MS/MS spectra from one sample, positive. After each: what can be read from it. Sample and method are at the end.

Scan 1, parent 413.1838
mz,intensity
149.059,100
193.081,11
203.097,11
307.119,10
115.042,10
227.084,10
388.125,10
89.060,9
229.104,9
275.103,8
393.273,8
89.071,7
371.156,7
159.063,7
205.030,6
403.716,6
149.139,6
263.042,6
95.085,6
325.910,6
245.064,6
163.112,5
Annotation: Ion formula probably C21H25N4O5+. A better scan would help confirm this. Eluted at 4.1 min.
Peak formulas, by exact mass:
- 89.071: C3H9N2O+
- 95.085: C7H11+
- 149.059: C9H9O2+
- 149.139: C5H17N4O+
- 163.112: C11H15O+
- 193.081: C6H13N2O5+
- 227.084: C18H11+ loss of C3H14N4O5
- 263.042: C10H7N4O5+ loss of C11H18
- 275.103: C14H15N2O4+ loss of C7H10N2O
- 307.119: C17H15N4O2+ loss of C4H10O3

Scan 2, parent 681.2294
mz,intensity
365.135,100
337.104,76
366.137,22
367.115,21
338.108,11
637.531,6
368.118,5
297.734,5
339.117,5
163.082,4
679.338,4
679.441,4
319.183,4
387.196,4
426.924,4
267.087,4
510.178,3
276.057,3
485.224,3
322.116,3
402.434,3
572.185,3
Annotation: Candidate ion formulas, none certain: C34H37N2O13+ (score 0.09, explains 73%). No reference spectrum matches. Eluted at 4.3 min.

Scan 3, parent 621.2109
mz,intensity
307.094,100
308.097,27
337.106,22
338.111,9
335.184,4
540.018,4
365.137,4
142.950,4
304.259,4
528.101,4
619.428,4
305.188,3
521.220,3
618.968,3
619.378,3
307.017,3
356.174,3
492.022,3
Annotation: Candidate ion formulas, none certain: C25H37N2O16+ (score 0.13, explains 72%). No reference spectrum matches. Eluted at 4.8 min.

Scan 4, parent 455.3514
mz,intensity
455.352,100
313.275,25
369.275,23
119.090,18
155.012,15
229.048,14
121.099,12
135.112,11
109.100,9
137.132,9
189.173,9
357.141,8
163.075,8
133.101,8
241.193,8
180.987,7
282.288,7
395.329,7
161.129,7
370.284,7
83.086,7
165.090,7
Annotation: Composition C30H47O3+; not identified further. Eluted at 5.7 min.

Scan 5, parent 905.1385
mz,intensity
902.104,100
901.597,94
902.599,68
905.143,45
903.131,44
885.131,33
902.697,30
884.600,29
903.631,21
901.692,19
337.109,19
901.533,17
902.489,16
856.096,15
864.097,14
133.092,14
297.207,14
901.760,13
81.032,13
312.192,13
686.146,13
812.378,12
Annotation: Mass differences fit HF to 885.131. No formula scored well. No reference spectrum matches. Eluted at 10.2 min.

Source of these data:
Species: Homo sapiens
Instrument: maXis
Study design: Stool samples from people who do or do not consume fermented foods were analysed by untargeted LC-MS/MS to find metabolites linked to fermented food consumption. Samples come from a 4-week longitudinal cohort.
Material: feces
Data set: Danone fermentation study
Keywords: fecal, fermentation, fermented foods
